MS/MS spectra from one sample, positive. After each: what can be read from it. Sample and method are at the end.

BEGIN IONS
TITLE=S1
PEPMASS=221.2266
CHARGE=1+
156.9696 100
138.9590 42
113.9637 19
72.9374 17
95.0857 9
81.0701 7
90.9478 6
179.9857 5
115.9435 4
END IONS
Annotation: Composition C16H29+; not identified further. A better scan would help confirm this. Some main peaks are unassigned, so the spectrum may be mixed. tR 7.5 min.

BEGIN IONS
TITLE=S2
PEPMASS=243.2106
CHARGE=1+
243.2109 100 C18H27+ precursor
173.1328 22 C13H17+ loss of C5H10
131.0856 20 C10H11+
145.1010 18 C11H13+ loss of C7H14
187.1490 6 C14H19+ loss of C4H8
159.1178 6 C12H15+ loss of C6H12
161.1320 4 C12H17+ loss of C6H10
147.1166 4 C11H15+ loss of C7H12
105.0700 4 C8H9+
158.9208 3
END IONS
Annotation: Composition C18H27+; not identified further. A better scan would help confirm this. tR 7.8 min.

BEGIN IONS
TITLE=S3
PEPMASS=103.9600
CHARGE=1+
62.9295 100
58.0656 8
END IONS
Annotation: Reads as inorganic or metal-containing ion. A better scan would help confirm this. tR 8.3 min.

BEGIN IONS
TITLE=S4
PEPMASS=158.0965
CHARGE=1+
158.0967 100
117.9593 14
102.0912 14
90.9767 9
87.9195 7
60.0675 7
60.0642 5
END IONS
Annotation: Reads as inorganic or metal-containing ion. A better scan would help confirm this. tR 9.1 min.

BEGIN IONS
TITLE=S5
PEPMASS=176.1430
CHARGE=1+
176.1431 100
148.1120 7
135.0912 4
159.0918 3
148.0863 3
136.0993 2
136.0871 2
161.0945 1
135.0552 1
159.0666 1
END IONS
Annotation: Best ion formula, uncertain: C12H18N+. tR 11.8 min.

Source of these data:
Species: Mus musculus
Mass spectrometer: Q Exactive
Social defeat: SHC
Strain: C57BL/6N
Treatment: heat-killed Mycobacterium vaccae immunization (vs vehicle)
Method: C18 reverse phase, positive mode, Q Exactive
Time: day -1
Material: feces
Setting: chronic disruption of rhythms
Latitude and longitude as deposited: 40.10 N, 107.25 W
Study: ONR Primary - Stool
